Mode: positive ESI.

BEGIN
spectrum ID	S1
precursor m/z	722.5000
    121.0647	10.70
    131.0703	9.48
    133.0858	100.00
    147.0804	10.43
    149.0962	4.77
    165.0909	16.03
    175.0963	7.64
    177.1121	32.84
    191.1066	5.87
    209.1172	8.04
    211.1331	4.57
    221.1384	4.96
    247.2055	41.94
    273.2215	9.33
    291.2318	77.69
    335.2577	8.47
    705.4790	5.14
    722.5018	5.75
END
[M+NH4]+ of C37H68O12; a weak lead is CCCCCCCCCc1ccc(OCCOCCOCCOCCOCCOCCOCCOCCOCCOCCOCCO)cc1 or something close to it. Class: Phenol ethers. Elutes at 6.4 min.
Chance of each structure for C37H68O12 [M+NH4]+: CCCCCCCCCc1ccc(OCCOCCOCCOCCOCCOCCOCCOCCOCCOCCOCCO)cc1 0.39; CCCCCCC(C)(C)c1ccc(OCCOCCOCCOCCOCCOCCOCCOCCOCCOCCOCCO)cc1 0.05; CCC(C)CCC(CC)c1ccc(OCCOCCOCCOCCOCCOCCOCCOCCOCCOCCOCCO)cc1 0.05; CCCCCC(C)(CC)c1ccc(OCCOCCOCCOCCOCCOCCOCCOCCOCCOCCOCCO)cc1 0.04; not listed 0.47
Peak assignments: 121.0647 C8H9O+; 131.0703 C6H11O3+; 133.0858 C6H13O3+; 147.0804 C10H11O+; 149.0962 C10H13O+; 165.0909 C10H13O2+; 175.0963 C8H15O4+; 177.1121 C8H17O4+; 191.1066 C12H15O2+; 209.1172 C12H17O3+; 211.1331 C12H19O3+; 221.1384 C10H21O5+; 247.2055 C17H27O+; 273.2215 C19H29O+; 291.2318 C19H31O2+; 335.2577 C21H35O3+; 705.4790 C37H69O12+ loss of NH3; 722.5018 C37H72NO12+ precursor

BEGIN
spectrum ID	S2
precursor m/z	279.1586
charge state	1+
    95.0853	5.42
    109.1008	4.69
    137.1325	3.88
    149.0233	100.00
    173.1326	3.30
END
[M+H]+ of C16H22O4; a weak lead is Dibutyl phthalate, CCCCOC(=O)c1ccccc1C(=O)OCCCC or something close to it. Class: Benzene and substituted derivatives. Elutes at 6.1 min.
Chance of each structure for C16H22O4 [M+H]+: Dibutyl phthalate, CCCCOC(=O)c1ccccc1C(=O)OCCCC 0.51; Diisobutyl phthalate, CC(C)COC(=O)c1ccccc1C(=O)OCC(C)C 0.07; MEHP, CCCCC(CC)COC(=O)c1ccccc1C(=O)O 0.05; not listed 0.37
Peak assignments: 95.0853 C7H11+; 109.1008 C8H13+; 149.0233 C8H5O3+

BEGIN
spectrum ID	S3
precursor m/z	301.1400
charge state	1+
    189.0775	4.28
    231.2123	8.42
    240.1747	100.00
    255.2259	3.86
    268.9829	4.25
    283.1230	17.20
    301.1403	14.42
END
Composition C16H22NaO4+; not identified further. This ion alone may not settle the call. Much of the strong signal is not assigned to this ion. Elutes at 6.2 min.

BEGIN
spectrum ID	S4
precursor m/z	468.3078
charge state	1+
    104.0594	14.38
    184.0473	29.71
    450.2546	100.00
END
Composition C22H47NO7P+; not identified further. A better scan would help confirm this. Much of the strong signal is not assigned to this ion. Elutes at 6.2 min.

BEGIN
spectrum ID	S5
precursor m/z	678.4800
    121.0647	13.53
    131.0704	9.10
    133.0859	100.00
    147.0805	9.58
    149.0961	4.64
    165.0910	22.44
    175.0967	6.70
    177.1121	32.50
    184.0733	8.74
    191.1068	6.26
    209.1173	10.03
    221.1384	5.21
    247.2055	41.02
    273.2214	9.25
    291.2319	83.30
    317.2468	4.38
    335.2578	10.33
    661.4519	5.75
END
[M+NH4]+ of C35H64O11; a weak lead is CCCCCCCCCc1ccc(OCCOCCOCCOCCOCCOCCOCCOCCOCCOCCO)cc1 or something close to it. Class: Phenol ethers. Elutes at 6.5 min.
Chance of each structure for C35H64O11 [M+NH4]+: CCCCCCCCCc1ccc(OCCOCCOCCOCCOCCOCCOCCOCCOCCOCCO)cc1 0.34; CC(C)CC(C)CC(C)c1ccc(OCCOCCOCCOCCOCCOCCOCCOCCOCCOCCO)cc1 0.06; CCC(C)CCC(CC)c1ccc(OCCOCCOCCOCCOCCOCCOCCOCCOCCOCCO)cc1 0.06; CCCCCCC(C)(C)c1ccc(OCCOCCOCCOCCOCCOCCOCCOCCOCCOCCO)cc1 0.04; CC(C)CCCCCCc1ccc(OCCOCCOCCOCCOCCOCCOCCOCCOCCOCCO)cc1 0.03; not listed 0.47
Peak assignments: 121.0647 C8H9O+; 131.0704 C6H11O3+; 133.0859 C6H13O3+; 147.0805 C10H11O+; 149.0961 C10H13O+; 165.0910 C10H13O2+; 175.0967 C8H15O4+; 177.1121 C8H17O4+; 191.1068 C12H15O2+; 209.1173 C12H17O3+; 221.1384 C10H21O5+; 247.2055 C17H27O+; 273.2214 C19H29O+; 291.2319 C19H31O2+; 317.2468 C21H33O2+; 335.2578 C21H35O3+; 661.4519 C35H65O11+ loss of NH3

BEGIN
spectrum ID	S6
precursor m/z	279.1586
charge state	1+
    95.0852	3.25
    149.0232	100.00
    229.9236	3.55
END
[M+H]+ of C16H22O4; a weak lead is Dibutyl phthalate, CCCCOC(=O)c1ccccc1C(=O)OCCCC or something close to it. Class: Benzene and substituted derivatives. Elutes at 5.6 min.
Chance of each structure for C16H22O4 [M+H]+: Dibutyl phthalate, CCCCOC(=O)c1ccccc1C(=O)OCCCC 0.51; Diisobutyl phthalate, CC(C)COC(=O)c1ccccc1C(=O)OCC(C)C 0.07; MEHP, CCCCC(CC)COC(=O)c1ccccc1C(=O)O 0.05; not listed 0.37
Peak assignments: 149.0232 C8H5O3+

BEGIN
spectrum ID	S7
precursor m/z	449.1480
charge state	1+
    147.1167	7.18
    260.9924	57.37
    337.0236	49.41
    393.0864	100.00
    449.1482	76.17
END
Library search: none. Formula candidates: C19H31O8P2+, score 0.33; C24H27NaO5P+, score 0.15. Precursor loses C4H8 to 393.0864. By mass alone: 147.1167 C11H15+. Elutes at 5.0 min.

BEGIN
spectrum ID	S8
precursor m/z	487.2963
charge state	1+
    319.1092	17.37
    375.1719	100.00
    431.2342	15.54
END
[M+H]+ of C29H43O4P; best candidate, uncertain: CC(C)(C)c1cc2c(c(C(C)(C)C)c1)OP(=O)(O)Oc1c(cc(C(C)(C)C)cc1C(C)(C)C)C2. Class: Organic phosphoric acids and derivatives. Elutes at 5.8 min.
Chance of each structure for C29H43O4P [M+H]+: CC(C)(C)c1cc2c(c(C(C)(C)C)c1)OP(=O)(O)Oc1c(cc(C(C)(C)C)cc1C(C)(C)C)C2 0.54; CC(C)(C)c1ccc2c(C(C)(C)C)c1Cc1c(C(C)(C)C)ccc(c1C(C)(C)C)OP(=O)(O)O2 0.04; COP1(=O)Oc2c(cc(C(C)(C)C)cc2C(C)(C)C)-c2cc(C(C)(C)C)cc(C(C)(C)C)c2O1 0.04; CC(C)(C)c1cc2c(c(C(C)(C)C)c1)Cc1c(cc(C(C)(C)C)cc1C(C)(C)C)OP(=O)(O)O2 0.04; not listed 0.34
Peak assignments: 319.1092 C17H20O4P+; 375.1719 C21H28O4P+; 431.2342 C25H36O4P+ loss of C4H8

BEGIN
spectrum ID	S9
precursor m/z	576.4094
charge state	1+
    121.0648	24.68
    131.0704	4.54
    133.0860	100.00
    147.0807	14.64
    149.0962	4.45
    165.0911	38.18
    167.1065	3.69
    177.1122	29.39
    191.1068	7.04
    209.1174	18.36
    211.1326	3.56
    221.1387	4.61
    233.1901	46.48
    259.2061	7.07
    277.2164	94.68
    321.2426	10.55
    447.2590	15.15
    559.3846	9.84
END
[M+NH4]+ of C30H54O9; best candidate, uncertain: Anapoe-X-114, CC(C)(C)CC(C)(C)c1ccc(OCCOCCOCCOCCOCCOCCOCCOCCO)cc1. Class: Benzene and substituted derivatives. Elutes at 5.8 min.
Chance of each structure for C30H54O9 [M+NH4]+: Anapoe-X-114, CC(C)(C)CC(C)(C)c1ccc(OCCOCCOCCOCCOCCOCCOCCOCCO)cc1 0.61; not listed 0.39
Peak assignments: 121.0648 C8H9O+; 131.0704 C6H11O3+; 133.0860 C6H13O3+; 147.0807 C10H11O+; 149.0962 C10H13O+; 165.0911 C10H13O2+; 177.1122 C8H17O4+; 191.1068 C12H15O2+; 209.1174 C12H17O3+; 221.1387 C10H21O5+; 233.1901 C16H25O+; 259.2061 C18H27O+; 277.2164 C18H29O2+; 447.2590 C22H39O9+; 559.3846 C30H55O9+ loss of NH3

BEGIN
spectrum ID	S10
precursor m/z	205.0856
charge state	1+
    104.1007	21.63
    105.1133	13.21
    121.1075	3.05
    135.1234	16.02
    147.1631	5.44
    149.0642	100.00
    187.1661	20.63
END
Ion formula probably C12H13O3+. A better scan would help confirm this. Much of the strong signal is not assigned to this ion. Elutes at 5.4 min.

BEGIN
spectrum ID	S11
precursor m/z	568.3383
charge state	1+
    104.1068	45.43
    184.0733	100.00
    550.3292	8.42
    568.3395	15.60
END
Likely the lipid LPC 22:6 (C30H50NO7P, [M+H]+). Elutes at 6.5 min.
Peak assignments: 104.1068 C5H14NO+; 184.0733 C5H15NO4P+; 550.3292 C30H49NO6P+ loss of H2O; 568.3395 C30H51NO7P+ precursor

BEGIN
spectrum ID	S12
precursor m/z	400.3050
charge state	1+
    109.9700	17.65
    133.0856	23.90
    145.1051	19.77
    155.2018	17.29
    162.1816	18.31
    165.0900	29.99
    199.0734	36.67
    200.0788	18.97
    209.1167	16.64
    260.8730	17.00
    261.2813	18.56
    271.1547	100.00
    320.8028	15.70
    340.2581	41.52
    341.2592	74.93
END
Ion formula probably C22H42NO5+. Elutes at 6.3 min.

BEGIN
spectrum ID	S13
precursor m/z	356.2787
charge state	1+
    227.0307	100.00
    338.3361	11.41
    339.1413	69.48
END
Ion formula probably C20H38NO4+. Much of the strong signal is not assigned to this ion. Elutes at 6.4 min.

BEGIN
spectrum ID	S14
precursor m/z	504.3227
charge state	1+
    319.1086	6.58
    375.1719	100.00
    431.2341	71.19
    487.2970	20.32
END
Ion formula probably C29H47NO4P+. Elutes at 5.6 min.
Chance of each structure for C29H43O4P [M+NH4]+: CC(C)(C)c1cc2c(c(C(C)(C)C)c1)OP(=O)(O)Oc1c(cc(C(C)(C)C)cc1C(C)(C)C)C2 0.47; not listed 0.53
Peak assignments: 319.1086 C17H20O4P+; 375.1719 C21H28O4P+; 431.2341 C25H36O4P+ loss of C4H11N; 487.2970 C29H44O4P+ loss of NH3

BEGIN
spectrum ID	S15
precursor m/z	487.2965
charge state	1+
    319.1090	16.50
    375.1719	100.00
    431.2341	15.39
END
[M+H]+ of C29H43O4P; best candidate, uncertain: CC(C)(C)c1cc2c(c(C(C)(C)C)c1)OP(=O)(O)Oc1c(cc(C(C)(C)C)cc1C(C)(C)C)C2. Class: Organic phosphoric acids and derivatives. Elutes at 5.2 min.
Chance of each structure for C29H43O4P [M+H]+: CC(C)(C)c1cc2c(c(C(C)(C)C)c1)OP(=O)(O)Oc1c(cc(C(C)(C)C)cc1C(C)(C)C)C2 0.53; CC(C)(C)c1ccc2c(C(C)(C)C)c1Cc1c(C(C)(C)C)ccc(c1C(C)(C)C)OP(=O)(O)O2 0.04; COP1(=O)Oc2c(cc(C(C)(C)C)cc2C(C)(C)C)-c2cc(C(C)(C)C)cc(C(C)(C)C)c2O1 0.04; CC(C)(C)c1cc2c(c(C(C)(C)C)c1)Cc1c(cc(C(C)(C)C)cc1C(C)(C)C)OP(=O)(O)O2 0.04; not listed 0.35
Peak assignments: 319.1090 C17H20O4P+; 375.1719 C21H28O4P+; 431.2341 C25H36O4P+ loss of C4H8

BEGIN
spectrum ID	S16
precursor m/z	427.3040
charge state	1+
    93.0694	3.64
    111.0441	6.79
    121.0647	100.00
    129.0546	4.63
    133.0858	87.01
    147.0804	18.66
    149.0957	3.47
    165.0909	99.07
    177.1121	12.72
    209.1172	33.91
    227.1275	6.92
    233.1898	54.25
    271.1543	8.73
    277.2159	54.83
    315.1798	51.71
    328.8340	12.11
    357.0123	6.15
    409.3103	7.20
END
[M+H]+ of C24H42O6; best candidate, uncertain: CC(C)(C)CC(C)(C)c1ccc(OCCOCCOCCOCCOCCO)cc1. Class: Benzene and substituted derivatives. Elutes at 6.2 min.
Chance of each structure for C24H42O6 [M+H]+: CC(C)(C)CC(C)(C)c1ccc(OCCOCCOCCOCCOCCO)cc1 0.69; CCCCCC(C)(C)c1ccc(OCCOCCOCCOCCOCCO)cc1 0.04; not listed 0.27
Peak assignments: 111.0441 C6H7O2+; 121.0647 C8H9O+; 129.0546 C6H9O3+; 147.0804 C10H11O+; 165.0909 C10H13O2+; 209.1172 C12H17O3+; 227.1275 C12H19O4+; 233.1898 C16H25O+; 271.1543 C14H23O5+; 277.2159 C18H29O2+; 315.1798 C16H27O6+

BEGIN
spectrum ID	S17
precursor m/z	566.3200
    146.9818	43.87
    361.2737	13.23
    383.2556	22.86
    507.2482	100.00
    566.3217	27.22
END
Likely the lipid LPC 20:4 (C28H50NO7P, [M+Na]+). Elutes at 6.5 min.
Peak assignments: 146.9818 C2H5NaO4P+; 361.2737 C23H37O3+; 507.2482 C25H41NaO7P+ loss of C3H9N; 566.3217 C28H50NNaO7P+ precursor

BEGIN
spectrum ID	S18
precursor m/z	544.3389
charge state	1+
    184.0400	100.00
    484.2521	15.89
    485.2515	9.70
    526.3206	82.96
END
Ion formula probably C28H51NO7P+. A better scan would help confirm this. Elutes at 6.6 min.
Peak assignments: 184.0400 C11H6NO2+

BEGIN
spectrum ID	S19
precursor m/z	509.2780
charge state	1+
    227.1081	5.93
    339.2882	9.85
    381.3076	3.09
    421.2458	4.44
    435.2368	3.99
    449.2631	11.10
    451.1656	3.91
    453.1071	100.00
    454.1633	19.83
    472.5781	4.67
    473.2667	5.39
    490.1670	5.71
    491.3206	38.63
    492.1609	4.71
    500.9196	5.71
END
Ion formula probably C29H43NaO4P+. This ion alone may not settle the call. Elutes at 5.5 min.

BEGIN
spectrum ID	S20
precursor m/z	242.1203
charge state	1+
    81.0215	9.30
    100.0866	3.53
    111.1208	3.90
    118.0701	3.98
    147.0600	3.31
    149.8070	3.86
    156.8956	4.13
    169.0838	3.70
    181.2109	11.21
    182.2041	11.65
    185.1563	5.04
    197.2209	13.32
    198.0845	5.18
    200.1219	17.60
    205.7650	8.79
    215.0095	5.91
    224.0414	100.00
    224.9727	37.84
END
Ion formula probably C12H20NO2S+. A better scan would help confirm this. Much of the strong signal is not assigned to this ion. Elutes at 5.5 min.

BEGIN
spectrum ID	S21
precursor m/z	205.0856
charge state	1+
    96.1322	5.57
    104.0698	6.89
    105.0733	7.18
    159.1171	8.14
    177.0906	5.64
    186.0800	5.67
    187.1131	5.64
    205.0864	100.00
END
Ion formula probably C12H13O3+. A better scan would help confirm this. Elutes at 6.1 min.

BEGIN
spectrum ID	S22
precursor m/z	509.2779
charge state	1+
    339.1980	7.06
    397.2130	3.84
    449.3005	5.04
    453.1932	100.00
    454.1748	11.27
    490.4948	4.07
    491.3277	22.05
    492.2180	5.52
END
Composition C29H43NaO4P+; not identified further. This ion alone may not settle the call. Elutes at 5.9 min.

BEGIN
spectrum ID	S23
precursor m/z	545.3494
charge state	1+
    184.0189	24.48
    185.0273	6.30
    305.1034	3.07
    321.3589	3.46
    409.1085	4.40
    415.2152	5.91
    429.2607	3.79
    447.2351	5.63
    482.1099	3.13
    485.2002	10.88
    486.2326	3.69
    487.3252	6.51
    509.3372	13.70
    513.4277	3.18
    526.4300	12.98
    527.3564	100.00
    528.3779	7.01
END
Ion formula probably C31H50N2O4P+. This ion alone may not settle the call. Elutes at 6.3 min.

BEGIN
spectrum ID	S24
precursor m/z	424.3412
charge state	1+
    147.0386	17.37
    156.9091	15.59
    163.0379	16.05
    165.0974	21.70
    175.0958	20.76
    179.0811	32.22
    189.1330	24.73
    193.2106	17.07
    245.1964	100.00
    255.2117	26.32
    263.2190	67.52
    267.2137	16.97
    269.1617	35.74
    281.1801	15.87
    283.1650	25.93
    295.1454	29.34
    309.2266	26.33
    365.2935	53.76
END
Ion formula probably C25H46NO4+. A better scan would help confirm this. Elutes at 6.6 min.

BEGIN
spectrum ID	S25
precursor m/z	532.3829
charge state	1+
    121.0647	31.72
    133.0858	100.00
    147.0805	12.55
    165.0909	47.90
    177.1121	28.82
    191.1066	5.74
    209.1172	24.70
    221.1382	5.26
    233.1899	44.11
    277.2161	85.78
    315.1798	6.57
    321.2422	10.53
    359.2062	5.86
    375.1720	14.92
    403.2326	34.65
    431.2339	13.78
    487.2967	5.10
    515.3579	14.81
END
Likely CC(C)(C)CC(C)(C)c1ccc(OCCOCCOCCOCCOCCOCCOCCO)cc1 (C28H50O8, [M+NH4]+). Class: Benzene and substituted derivatives. Elutes at 6.0 min.
Chance of each structure for C28H50O8 [M+NH4]+: CC(C)(C)CC(C)(C)c1ccc(OCCOCCOCCOCCOCCOCCOCCO)cc1 0.74; not listed 0.26
Peak assignments: 121.0647 C8H9O+; 147.0805 C10H11O+; 165.0909 C10H13O2+; 191.1066 C12H15O2+; 209.1172 C12H17O3+; 233.1899 C16H25O+ (*CCOc1ccc(C(C)(C)CC(C)(C)C)cc1); 277.2161 C18H29O2+ (*CCOCCOc1ccc(C(C)(C)CC(C)(C)C)cc1); 315.1798 C16H27O6+; 359.2062 C18H31O7+; 403.2326 C20H35O8+ (*c1ccc(OCCOCCOCCOCCOCCOCCOCCO)cc1); 515.3579 C28H51O8+ loss of NH3

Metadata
Organism: Homo sapiens
MS platform: LTQ Velos ETD
Method: LC-MS/MS lipidomics, positive mode
Clinical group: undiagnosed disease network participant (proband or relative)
Material: blood plasma
Title: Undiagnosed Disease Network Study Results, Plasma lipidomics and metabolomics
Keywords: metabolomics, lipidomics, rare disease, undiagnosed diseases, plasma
